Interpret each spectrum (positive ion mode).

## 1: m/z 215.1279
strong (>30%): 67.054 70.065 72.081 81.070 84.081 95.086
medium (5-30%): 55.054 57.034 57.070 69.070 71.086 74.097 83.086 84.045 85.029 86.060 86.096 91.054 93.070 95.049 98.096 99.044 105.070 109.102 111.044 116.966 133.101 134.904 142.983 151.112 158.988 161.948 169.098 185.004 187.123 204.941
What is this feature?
Losses from the precursor: C5H8O4 to 83.086, C6H10O4 to 69.070. Fragments with one fitting formula: 151.112 C10H15O+, 111.044 C6H7O2+, 109.102 C8H13+, 99.044 C5H7O2+, 98.096 C6H12N+, 95.086 C7H11+, 95.049 C6H7O+, 93.070 C7H9+, 86.096 C5H12N+, 85.029 C4H5O2+, 84.081 C5H10N+, 83.086 C6H11+, 81.070 C6H9+, 74.097 C4H12N+, 72.081 C4H10N+, 71.086 C5H11+, 70.065 C4H8N+, 69.070 C5H9+, 67.054 C5H7+, 57.070 C4H9+, 57.034 C3H5O+, 55.054 C4H7+. Eluted at 2.0 min.

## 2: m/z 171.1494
strong (>30%): 55.055 [C4H7+] 72.045 [C3H6NO+] 86.096 [C5H12N+] 89.071 [C3H9N2O+] 171.149 [C9H19N2O+ (precursor)]
medium (5-30%): 67.054 [C5H7+] 69.070 [C5H9+] 70.065 [C4H8N+] 72.081 [C4H10N+] 78.997 79.054 [C6H7+] 81.070 [C6H9+] 83.086 [C6H11+] 84.044 [C4H6NO+] 84.081 [C5H10N+] 88.908 88.953 97.008 97.101 [C7H13+] 98.096 [C6H12N+] 107.086 [C8H11+] 110.071 111.044 116.966 125.096 [C8H13O+] 129.935 130.008 130.050 142.982 143.118 [C7H15N2O+]
weak (<5%): 93.070 [C7H9+] 97.065 [C6H9O+] 120.024 126.055 147.946 148.018
Annotation?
Ion C9H19N2O+, likely [M+H]+ of C9H18N2O; structure open. (p = 0.88). Eluted at 2.1 min.
Ranked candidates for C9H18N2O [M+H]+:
  22% 3-Cyclohexyl-1,1-dimethylurea, CN(C)C(=O)NC1CCCCC1
  78% other

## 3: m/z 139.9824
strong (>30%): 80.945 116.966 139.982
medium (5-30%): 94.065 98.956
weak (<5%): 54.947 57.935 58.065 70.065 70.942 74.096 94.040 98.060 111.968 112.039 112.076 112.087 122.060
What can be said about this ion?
Likely inorganic or metal-containing ion. (p = 0.80). Eluted at 2.1 min.

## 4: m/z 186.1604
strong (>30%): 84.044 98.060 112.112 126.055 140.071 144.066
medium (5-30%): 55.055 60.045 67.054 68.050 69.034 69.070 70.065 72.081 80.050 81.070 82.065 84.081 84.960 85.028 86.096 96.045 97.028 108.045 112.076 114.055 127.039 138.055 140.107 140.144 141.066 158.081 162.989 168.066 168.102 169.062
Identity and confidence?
Best ion formula, uncertain: C9H20N3O+. Another ion of the same compound would help confirm this. Eluted at 2.1 min.

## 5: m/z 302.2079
strong (>30%): 72.081 [C4H10N+] 81.070 [C6H9+] 86.096 [C5H12N+] 99.081 [C6H11O+] 143.118 [C7H15N2O+] 171.113 [C8H15N2O2+]
medium (5-30%): 55.055 [C4H7+] 60.081 [C3H10N+] 70.065 [C4H8N+] 79.054 [C6H7+] 84.044 [C4H6NO+] 84.081 [C5H10N+] 85.028 [C4H5O2+] 85.065 [C5H9O+] 120.081 [C8H10N+] 129.102 [C6H13N2O+] 132.102 [C6H14NO2+] 203.139 [C9H19N2O3+] 243.123
weak (<5%): 56.050 [C3H6N+] 57.034 57.070 60.045 67.054 69.070 106.065 107.049 110.071 116.071 130.086 132.011 141.091 [C8H13O2+] 144.102 [C7H14NO2+] 145.049 157.134 159.102
Identity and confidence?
Ion C14H28N3O4+, likely [M+H]+ of C14H27N3O4; structure open. This scan alone may not settle the call. (p = 0.83). Eluted at 2.3 min.

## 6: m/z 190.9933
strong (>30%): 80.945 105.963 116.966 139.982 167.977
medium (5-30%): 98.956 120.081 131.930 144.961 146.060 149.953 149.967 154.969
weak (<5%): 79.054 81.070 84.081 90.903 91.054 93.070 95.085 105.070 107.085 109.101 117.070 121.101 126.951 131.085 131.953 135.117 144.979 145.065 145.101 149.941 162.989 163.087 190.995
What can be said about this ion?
Likely inorganic or metal-containing ion. (p = 0.80). Eluted at 2.1 min.

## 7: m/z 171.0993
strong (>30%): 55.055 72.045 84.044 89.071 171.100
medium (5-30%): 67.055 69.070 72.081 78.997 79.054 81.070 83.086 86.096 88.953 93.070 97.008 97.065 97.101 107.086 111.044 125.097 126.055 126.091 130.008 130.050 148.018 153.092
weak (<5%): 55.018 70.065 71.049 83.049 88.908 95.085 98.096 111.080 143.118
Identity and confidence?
Fragments with one fitting formula: 126.091 C7H12NO+, 126.055 C6H8NO2+, 111.044 C6H7O2+, 97.065 C6H9O+. Eluted at 2.3 min.

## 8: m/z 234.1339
strong (>30%): 104.071 [C4H10NO2+]
medium (5-30%): 67.054 [C5H7+] 70.065 [C4H8N+] 72.044 [C3H6NO+] 86.096 [C5H12N+] 87.044 [C4H7O2+] 88.039 [C3H6NO2+] 124.076 [C7H10NO+] 184.097 [C9H14NO3+] 202.107 [C9H16NO4+] 216.123 [C10H18NO4+] 234.133 [C10H20NO5+ (precursor)]
weak (<5%): 57.070 [C4H9+] 59.049 69.070 70.029 72.081 74.060 84.081 85.065 [C5H9O+] 87.100 90.055 95.049 95.086 98.024 103.075 110.071 113.060 116.034 120.081 130.050 [C5H8NO3+] 142.086 156.048 156.139 174.149 198.113
What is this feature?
Tentatively Methyl pantothenate, COC(=O)CCNC(=O)C(O)C(C)(C)CO (C10H19NO5, [M+H]+). (p = 0.64). Eluted at 2.3 min.
Ranked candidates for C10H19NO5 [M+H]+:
  64% Methyl pantothenate, COC(=O)CCNC(=O)C(O)C(C)(C)CO
  36% other

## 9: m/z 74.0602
strong (>30%): 56.050 [C3H6N+] 57.034 [C3H5O+] 74.060 [C3H8NO+ (precursor)]
weak (<5%): 57.070 72.081
Identity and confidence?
Ion C3H8NO+, likely [M+H]+ of C3H7NO; structure open. This scan alone may not settle the call. (p = 0.85). Eluted at 2.2 min.
Ranked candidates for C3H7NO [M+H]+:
  46% Aminoacetone, CC(=O)CN
  54% other

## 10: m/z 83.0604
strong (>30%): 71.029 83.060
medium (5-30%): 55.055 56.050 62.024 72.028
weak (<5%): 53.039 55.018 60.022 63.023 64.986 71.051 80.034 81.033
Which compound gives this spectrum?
Composition C4H7N2+; not identified further. This scan alone may not settle the call. Eluted at 2.1 min.

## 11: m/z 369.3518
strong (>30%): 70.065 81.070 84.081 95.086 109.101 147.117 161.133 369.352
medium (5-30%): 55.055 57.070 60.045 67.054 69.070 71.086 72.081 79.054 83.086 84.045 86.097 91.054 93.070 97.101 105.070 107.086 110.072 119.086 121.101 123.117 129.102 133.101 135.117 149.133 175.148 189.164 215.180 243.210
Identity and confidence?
Fragments with one fitting formula: 161.133 C12H17+, 149.133 C11H17+, 147.117 C11H15+, 135.117 C10H15+, 133.101 C10H13+, 129.102 C6H13N2O+, 123.117 C9H15+, 121.101 C9H13+, 119.086 C9H11+, 110.072 C5H8N3+, 109.101 C8H13+, 107.086 C8H11+, 105.070 C8H9+, 97.101 C7H13+, 95.086 C7H11+, 93.070 C7H9+, 91.054 C7H7+, 86.097 C5H12N+, 84.081 C5H10N+, 84.045 C4H6NO+, 83.086 C6H11+, 81.070 C6H9+, 79.054 C6H7+, 72.081 C4H10N+, 71.086 C5H11+, 70.065 C4H8N+, 69.070 C5H9+, 67.054 C5H7+, 60.045 C2H6NO+, 57.070 C4H9+, 55.055 C4H7+. Eluted at 2.1 min.

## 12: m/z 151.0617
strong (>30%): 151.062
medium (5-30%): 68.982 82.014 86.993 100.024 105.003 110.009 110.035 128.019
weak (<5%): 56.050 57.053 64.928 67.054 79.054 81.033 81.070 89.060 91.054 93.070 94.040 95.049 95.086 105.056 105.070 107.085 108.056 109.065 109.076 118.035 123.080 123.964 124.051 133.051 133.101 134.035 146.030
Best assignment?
Ion C6H7N4O+, likely [M+H]+ of C6H6N4O; structure open. Eluted at 2.1 min.

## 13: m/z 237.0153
strong (>30%): 61.011 [C2H5S+] 177.012 [C8H5N2OS+] 237.016 [C10H9N2OS2+ (precursor)]
medium (5-30%): 55.055 69.070 70.065 81.070 84.081 86.006 [C3H4NS+] 86.097 95.086 152.017 [C7H6NOS+] 193.974
weak (<5%): 56.965 57.070 67.055 72.081 79.054 [C6H7+] 83.086 84.044 93.070 97.065 97.101 107.085 109.101 111.081 120.081 121.101 133.905 135.117 149.133 173.129 191.028 [C9H7N2OS+] 196.007 213.941 219.212
What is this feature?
Tentatively 2-(4,5-dihydro-1,3-thiazol-2-yl)-1,3-benzothiazol-6-ol, Oc1ccc2nc(C3=NCCS3)sc2c1 (C10H8N2OS2, [M+H]+). Likely class: Benzothiazoles. (p = 0.51). Eluted at 2.1 min.
Ranked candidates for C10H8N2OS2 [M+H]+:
  51% 2-(4,5-dihydro-1,3-thiazol-2-yl)-1,3-benzothiazol-6-ol, Oc1ccc2nc(C3=NCCS3)sc2c1
  4% 2-(4,5-dihydro-1,3-thiazol-2-yl)-1,2-benzothiazol-3-one, O=c1c2ccccc2sn1C1=NCCS1
  4% 2-(4,5-dihydro-1,3-thiazol-2-yl)-1,3-benzothiazol-4-ol, Oc1cccc2sc(C3=NCCS3)nc12
  41% other

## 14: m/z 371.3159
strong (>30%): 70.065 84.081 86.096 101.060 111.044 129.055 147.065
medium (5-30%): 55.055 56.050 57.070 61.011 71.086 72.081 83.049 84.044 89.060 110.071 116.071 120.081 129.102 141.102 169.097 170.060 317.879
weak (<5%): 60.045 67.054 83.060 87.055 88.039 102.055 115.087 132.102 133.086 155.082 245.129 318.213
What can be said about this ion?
Fragments with one fitting formula: 169.097 C8H13N2O2+, 147.065 C6H11O4+, 141.102 C7H13N2O+, 129.102 C6H13N2O+, 129.055 C6H9O3+, 120.081 C8H10N+, 116.071 C5H10NO2+, 111.044 C6H7O2+, 110.071 C5H8N3+, 101.060 C5H9O2+, 89.060 C4H9O2+, 86.096 C5H12N+, 84.081 C5H10N+, 84.044 C4H6NO+, 83.049 C5H7O+, 72.081 C4H10N+, 71.086 C5H11+, 70.065 C4H8N+, 57.070 C4H9+, 56.050 C3H6N+, 55.055 C4H7+. Eluted at 2.3 min.

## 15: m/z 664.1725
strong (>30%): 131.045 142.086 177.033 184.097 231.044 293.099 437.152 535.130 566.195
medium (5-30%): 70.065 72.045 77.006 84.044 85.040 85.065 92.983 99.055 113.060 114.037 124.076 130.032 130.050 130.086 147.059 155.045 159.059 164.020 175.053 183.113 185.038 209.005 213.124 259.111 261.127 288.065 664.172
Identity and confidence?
Losses from the precursor: H3PO4 to 566.195, C5H7NO3 to 535.130. Fragments with one fitting formula: 155.045 C6H7N2O3+, 142.086 C7H12NO2+, 130.086 C6H12NO2+, 130.050 C5H8NO3+, 124.076 C7H10NO+, 113.060 C6H9O2+, 99.055 C4H7N2O+, 85.065 C5H9O+, 85.040 C3H5N2O+, 84.044 C4H6NO+, 72.045 C3H6NO+, 70.065 C4H8N+. Eluted at 2.1 min.

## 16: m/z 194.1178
strong (>30%): 135.044 [C8H7O2+] 194.118 [C11H16NO2+ (precursor)]
medium (5-30%): 58.065 [C3H8N+] 107.049 [C7H7O+]
weak (<5%): 59.073 70.065 78.950 82.933 84.081 98.060 105.070 114.971 120.081 140.987 141.971 148.076 148.112 152.987 165.987 170.914 170.973 176.071 188.925
What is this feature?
Tentatively (4-carboxyphenyl)methyl-trimethylazanium, C[N+](C)(C)Cc1ccc(C(=O)O)cc1 (C11H16NO2, [M]+). (p = 0.56). Eluted at 2.0 min.
Ranked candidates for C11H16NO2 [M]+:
  56% (4-carboxyphenyl)methyl-trimethylazanium, C[N+](C)(C)Cc1ccc(C(=O)O)cc1
  6% (3-carboxyphenyl)methyl-trimethylazanium, C[N+](C)(C)Cc1cccc(C(=O)O)c1
  38% other

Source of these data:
Source: Mus musculus
Instrument: Q Exactive
This injection: material: large intestine tissue; setting: 2.5 cm from anus; health: healthy; time: 12 days post infection; method: reverse phase C8, positive ESI, Q Exactive Plus, ddMS2; treatment: uninfected control
Title: Mice GIMap Large-Intestine Positive
Accession: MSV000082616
